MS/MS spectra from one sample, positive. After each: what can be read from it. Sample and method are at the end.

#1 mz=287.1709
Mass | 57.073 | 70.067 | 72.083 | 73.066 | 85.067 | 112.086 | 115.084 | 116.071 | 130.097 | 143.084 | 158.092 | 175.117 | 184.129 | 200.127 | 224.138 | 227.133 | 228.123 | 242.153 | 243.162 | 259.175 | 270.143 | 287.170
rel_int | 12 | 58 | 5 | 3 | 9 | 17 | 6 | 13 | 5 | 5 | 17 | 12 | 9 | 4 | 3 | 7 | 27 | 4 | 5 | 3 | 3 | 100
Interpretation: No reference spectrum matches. Formula: undetermined. Low-mass fragments fit 130.097 C5H12N3O+, 116.071 C5H10NO2+. Retention 7.8 min.

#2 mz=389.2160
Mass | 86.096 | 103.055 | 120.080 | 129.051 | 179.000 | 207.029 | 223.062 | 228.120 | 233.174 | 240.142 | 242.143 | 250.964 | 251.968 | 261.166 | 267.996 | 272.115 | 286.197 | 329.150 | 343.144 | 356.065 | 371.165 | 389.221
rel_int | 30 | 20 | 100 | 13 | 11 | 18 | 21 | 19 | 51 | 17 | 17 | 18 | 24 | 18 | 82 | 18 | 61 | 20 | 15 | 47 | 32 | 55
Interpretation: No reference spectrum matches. Formula: undetermined. Low-mass fragments fit 103.055 C8H7+, 86.096 C5H12N+. Retention 7.8 min.

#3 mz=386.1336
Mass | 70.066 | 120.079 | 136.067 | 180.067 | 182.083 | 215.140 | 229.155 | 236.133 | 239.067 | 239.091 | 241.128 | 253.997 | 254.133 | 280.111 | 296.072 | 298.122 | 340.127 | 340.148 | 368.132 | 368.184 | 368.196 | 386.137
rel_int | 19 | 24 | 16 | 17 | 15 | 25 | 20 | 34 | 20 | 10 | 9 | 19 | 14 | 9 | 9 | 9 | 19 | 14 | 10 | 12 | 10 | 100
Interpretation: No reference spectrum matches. Formula: undetermined. Low-mass fragments fit 70.066 C4H8N+. Retention 7.8 min.

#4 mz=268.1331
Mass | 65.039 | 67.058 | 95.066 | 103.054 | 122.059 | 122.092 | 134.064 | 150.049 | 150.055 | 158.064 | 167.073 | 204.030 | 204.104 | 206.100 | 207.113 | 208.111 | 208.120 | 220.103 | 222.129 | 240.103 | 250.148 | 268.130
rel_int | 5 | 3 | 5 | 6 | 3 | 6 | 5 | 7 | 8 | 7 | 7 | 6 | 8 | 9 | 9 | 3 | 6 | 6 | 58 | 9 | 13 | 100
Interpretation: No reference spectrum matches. Tentative formulas, best first: C17H18NO2+ (score 0.90, explains 45%). If right, neutral C17H17NO2, [M+H]+. Under C17H18NO2+: fragments: 240.103 C15H14NO2+, 222.129 C16H16N+, 204.104 C12H14NO2+, 150.055 C8H8NO2+, 122.059 C7H8NO+, 103.054 C8H7+, 65.039 C5H5+. Losses from the precursor: C2H4 to 240.103, CH2O2 to 222.129. Retention 7.8 min.

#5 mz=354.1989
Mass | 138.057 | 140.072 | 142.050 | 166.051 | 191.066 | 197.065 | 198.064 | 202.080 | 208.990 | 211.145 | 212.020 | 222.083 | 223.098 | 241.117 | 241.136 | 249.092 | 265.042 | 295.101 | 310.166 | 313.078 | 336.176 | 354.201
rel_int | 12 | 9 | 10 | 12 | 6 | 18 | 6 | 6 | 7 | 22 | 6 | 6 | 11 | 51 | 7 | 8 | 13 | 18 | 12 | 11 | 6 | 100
ion | - | C7H10NO2+ | C6H8NO3+ | C8H8NO3+ | C6H11N2O5+ | - | - | C5H13N3NaO4+ | - | - | - | - | C12H15O4+ | C9H18N2NaO4+ | - | - | - | - | - | - | - | C15H29N3NaO5+ (precursor)
Interpretation: Tentatively Ile-Thr-Val, CCC(C)C(N)C(=O)NC(C(=O)NC(C(=O)O)C(C)C)C(C)O or a related isomer (C15H29N3O5, [M+Na]+). Likely class: Polypeptides. This ion alone may not settle the call. Estimated probability 0.51. Retention 7.8 min.

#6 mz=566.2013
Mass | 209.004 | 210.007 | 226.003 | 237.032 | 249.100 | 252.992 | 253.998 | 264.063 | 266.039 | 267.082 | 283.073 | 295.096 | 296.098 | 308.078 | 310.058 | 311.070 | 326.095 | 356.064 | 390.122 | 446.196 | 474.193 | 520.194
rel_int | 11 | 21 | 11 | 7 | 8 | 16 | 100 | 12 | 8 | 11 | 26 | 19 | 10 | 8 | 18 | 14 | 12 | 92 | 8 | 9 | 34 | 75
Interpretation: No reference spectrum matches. Tentative formulas, best first: C22H36N3O12S+ (score 0.17, explains 100%). Retention 7.9 min.

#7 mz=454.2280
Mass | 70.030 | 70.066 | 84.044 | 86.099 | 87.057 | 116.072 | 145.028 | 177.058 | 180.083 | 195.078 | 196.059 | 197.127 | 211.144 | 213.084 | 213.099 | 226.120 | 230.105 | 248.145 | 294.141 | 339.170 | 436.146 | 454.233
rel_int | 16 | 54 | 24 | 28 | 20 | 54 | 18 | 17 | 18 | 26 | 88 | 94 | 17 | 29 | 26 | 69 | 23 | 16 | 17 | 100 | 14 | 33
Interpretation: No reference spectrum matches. Formula: undetermined. Low-mass fragments fit 116.072 C5H10NO2+, 84.044 C4H6NO+, 70.066 C4H8N+. Retention 7.8 min.

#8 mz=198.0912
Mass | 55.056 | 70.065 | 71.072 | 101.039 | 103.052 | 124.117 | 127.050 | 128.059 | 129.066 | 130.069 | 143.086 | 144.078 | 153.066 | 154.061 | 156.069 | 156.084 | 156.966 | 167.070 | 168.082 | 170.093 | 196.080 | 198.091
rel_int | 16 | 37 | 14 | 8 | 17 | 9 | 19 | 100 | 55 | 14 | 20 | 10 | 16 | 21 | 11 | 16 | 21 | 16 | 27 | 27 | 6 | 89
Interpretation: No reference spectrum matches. Formula: undetermined. Losses from the precursor: CH2O to 168.082. Low-mass fragments fit 143.086 C11H11+, 101.039 C8H5+, 70.065 C4H8N+. Retention 7.8 min.

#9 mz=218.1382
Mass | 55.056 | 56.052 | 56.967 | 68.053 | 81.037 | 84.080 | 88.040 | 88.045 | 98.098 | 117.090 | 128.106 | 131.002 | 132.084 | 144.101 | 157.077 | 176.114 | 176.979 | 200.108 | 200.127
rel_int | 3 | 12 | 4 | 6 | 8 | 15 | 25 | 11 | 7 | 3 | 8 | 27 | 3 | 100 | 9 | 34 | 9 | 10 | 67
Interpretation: Ion formula C10H20NO4+; adduct and structure open. A better scan would help confirm this. Retention 7.8 min.

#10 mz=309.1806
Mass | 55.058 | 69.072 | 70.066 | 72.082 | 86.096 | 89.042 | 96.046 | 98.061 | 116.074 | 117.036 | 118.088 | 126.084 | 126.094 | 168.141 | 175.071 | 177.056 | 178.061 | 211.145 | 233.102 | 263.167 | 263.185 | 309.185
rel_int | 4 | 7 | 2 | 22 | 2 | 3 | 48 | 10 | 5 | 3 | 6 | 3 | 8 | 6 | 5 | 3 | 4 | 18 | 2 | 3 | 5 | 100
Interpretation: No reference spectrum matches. Formula: undetermined. Low-mass fragments fit 98.061 C5H8NO+, 86.096 C5H12N+. Retention 7.9 min.

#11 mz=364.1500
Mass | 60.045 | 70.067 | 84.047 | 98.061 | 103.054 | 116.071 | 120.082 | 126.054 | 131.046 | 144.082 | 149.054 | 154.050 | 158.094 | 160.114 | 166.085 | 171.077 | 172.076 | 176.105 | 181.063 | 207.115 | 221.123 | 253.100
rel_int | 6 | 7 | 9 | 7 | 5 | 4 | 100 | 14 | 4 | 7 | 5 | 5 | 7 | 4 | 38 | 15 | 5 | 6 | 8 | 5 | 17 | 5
ion | C2H6NO+ | - | - | C5H8NO+ | C8H7+ | - | C8H10N+ | - | C4H7N2O3+ | C10H10N+ | - | C7H8NO3+ | - | - | - | C7H11N2O3+ | C11H10NO+ | - | - | - | - | -
Interpretation: Ion formula C17H22N3O6+; adduct and structure open. Estimated probability 0.97. Retention 7.8 min.
Candidates for C17H23N3O7 [M+H-H2O]+, with the chance of each: 30% Glu-Ser-Phe, NC(CCC(=O)O)C(=O)NC(CO)C(=O)NC(Cc1ccccc1)C(=O)O; 70% something else

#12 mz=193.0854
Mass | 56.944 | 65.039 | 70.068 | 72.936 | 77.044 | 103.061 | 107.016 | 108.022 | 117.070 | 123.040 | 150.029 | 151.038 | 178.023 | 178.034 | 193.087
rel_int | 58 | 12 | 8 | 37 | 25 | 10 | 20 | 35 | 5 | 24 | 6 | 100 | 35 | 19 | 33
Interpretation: Ion formula probably C11H13O3+. Retention 7.8 min.

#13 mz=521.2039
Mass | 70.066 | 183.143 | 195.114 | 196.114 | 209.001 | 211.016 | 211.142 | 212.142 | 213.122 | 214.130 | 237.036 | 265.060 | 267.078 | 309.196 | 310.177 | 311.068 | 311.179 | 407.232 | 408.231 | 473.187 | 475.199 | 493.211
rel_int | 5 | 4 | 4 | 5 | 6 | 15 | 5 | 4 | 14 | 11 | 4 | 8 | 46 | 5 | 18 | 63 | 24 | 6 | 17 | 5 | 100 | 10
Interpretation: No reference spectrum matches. Formula: undetermined. Losses from the precursor: CO to 493.211, CH2O2 to 475.199. Low-mass fragments fit 70.066 C4H8N+. Retention 7.9 min.

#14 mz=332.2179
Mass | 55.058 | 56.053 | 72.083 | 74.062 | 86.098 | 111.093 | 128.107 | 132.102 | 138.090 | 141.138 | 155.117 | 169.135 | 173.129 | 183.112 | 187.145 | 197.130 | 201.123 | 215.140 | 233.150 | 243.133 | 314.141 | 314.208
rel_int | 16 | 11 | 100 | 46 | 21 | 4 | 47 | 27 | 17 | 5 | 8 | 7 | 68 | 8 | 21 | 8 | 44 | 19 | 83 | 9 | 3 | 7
ion | - | - | - | - | C5H12N+ | C6H11N2+ | C7H14NO+ | C6H14NO2+ | - | C8H17N2+ | C8H15N2O+ | C9H17N2O+ | C8H17N2O2+ | - | C9H19N2O2+ | C10H17N2O2+ | C9H17N2O3+ | C10H19N2O3+ | C10H21N2O4+ loss of C5H9NO | - | - | C15H28N3O4+ loss of H2O
Interpretation: Ion formula C15H30N3O5+; adduct and structure open. Likely class: Polypeptides. Estimated probability 1.00. Retention 7.8 min.

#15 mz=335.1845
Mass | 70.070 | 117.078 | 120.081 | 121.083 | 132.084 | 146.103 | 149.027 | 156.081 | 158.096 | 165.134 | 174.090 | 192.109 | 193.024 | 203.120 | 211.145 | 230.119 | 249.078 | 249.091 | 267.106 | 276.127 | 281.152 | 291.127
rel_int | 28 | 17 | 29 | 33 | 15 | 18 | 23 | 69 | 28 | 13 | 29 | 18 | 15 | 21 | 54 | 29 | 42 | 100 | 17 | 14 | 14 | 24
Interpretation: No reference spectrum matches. Formula: undetermined. Low-mass fragments fit 156.081 C11H10N+, 120.081 C8H10N+. Retention 7.9 min.

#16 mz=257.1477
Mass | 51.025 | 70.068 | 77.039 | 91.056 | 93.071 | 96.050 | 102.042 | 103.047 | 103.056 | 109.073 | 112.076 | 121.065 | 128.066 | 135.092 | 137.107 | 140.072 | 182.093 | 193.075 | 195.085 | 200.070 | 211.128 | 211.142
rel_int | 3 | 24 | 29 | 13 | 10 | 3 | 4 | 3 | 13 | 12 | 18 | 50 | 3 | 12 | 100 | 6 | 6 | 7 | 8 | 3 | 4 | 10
ion | - | - | C6H5+ | - | C7H9+ | - | - | - | - | - | C6H10NO+ | C8H9O+ | - | C8H11N2+ | C8H13N2+ | C7H10NO2+ | - | - | - | - | - | -
Interpretation: Ion formula probably C12H21N2O4+. The call may need more than this one scan. Estimated probability 0.66. Retention 7.8 min.

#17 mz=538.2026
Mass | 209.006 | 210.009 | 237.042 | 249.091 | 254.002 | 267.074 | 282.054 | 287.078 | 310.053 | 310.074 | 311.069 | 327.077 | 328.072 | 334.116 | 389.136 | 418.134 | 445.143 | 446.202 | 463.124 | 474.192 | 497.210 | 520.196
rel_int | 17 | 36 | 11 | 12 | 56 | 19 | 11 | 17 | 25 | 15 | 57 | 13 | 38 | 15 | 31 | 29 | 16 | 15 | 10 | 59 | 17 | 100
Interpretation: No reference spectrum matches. Tentative formulas, best first: C25H36N3O6S2+ (score 0.13, explains 96%). Losses from the precursor: H2O to 520.196. Retention 7.9 min.

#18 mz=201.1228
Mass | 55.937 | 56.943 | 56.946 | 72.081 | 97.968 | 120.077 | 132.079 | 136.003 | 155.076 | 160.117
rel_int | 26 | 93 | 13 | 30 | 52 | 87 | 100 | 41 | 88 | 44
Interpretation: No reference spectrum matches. Formula: undetermined. Losses from the precursor: C5H7NO3 to 72.081. Low-mass fragments fit 72.081 C4H10N+. Retention 7.8 min.

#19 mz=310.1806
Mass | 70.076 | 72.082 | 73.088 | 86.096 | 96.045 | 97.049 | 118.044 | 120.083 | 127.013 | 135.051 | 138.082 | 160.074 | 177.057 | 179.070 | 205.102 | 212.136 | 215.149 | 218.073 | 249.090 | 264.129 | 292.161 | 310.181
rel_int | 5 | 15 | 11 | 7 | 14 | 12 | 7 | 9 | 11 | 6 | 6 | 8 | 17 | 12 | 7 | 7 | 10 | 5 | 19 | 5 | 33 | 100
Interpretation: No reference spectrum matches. Formula: undetermined. Low-mass fragments fit 86.096 C5H12N+, 72.082 C4H10N+. Retention 7.9 min.

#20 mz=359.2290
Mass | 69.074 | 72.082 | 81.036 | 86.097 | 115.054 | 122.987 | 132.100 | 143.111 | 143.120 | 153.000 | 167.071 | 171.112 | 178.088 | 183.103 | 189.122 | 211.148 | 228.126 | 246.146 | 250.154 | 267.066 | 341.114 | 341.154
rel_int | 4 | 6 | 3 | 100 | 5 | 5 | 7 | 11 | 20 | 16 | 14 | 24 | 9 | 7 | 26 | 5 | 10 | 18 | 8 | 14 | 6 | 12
ion | - | C4H10N+ | - | C5H12N+ | C9H7+ | - | - | - | - | - | C9H11O3+ | - | C10H12NO2+ | C10H15O3+ | - | - | - | C10H20N3O4+ | C13H20N3O2+ | - | - | -
Interpretation: Ion formula probably C16H31N4O5+. Estimated probability 0.59. Retention 7.8 min.

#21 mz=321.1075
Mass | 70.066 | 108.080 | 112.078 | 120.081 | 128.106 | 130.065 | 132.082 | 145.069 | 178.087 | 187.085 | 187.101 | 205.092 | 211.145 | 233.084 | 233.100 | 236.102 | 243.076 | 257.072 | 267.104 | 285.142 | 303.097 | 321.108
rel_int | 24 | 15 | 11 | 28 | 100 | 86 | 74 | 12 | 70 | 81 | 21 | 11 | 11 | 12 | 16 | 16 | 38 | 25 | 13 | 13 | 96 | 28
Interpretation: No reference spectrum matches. Formula: undetermined. Losses from the precursor: H2O to 303.097. Low-mass fragments fit 132.082 C9H10N+, 130.065 C9H8N+, 120.081 C8H10N+, 70.066 C4H8N+. Retention 7.8 min.

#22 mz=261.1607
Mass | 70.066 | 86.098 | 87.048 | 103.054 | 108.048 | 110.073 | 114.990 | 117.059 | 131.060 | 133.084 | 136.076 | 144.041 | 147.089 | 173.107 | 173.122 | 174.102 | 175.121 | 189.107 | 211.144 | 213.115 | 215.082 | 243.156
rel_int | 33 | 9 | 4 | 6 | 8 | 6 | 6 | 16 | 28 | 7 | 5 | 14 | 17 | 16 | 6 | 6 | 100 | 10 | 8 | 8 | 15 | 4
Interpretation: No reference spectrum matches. Formula: undetermined. Low-mass fragments fit 131.060 C8H7N2+, 103.054 C8H7+, 70.066 C4H8N+. Retention 7.8 min.

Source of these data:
Source given for the study: vinegar
Instrument: Agilent 5977B,  TripleTOF5600
Material: commercial vinegar
Data set: Comprehensive Metabolomic Comparison of Five Cereal Vinegars Using Non-Targeted and Chemical Isotope Labeling LC-MS Analysis
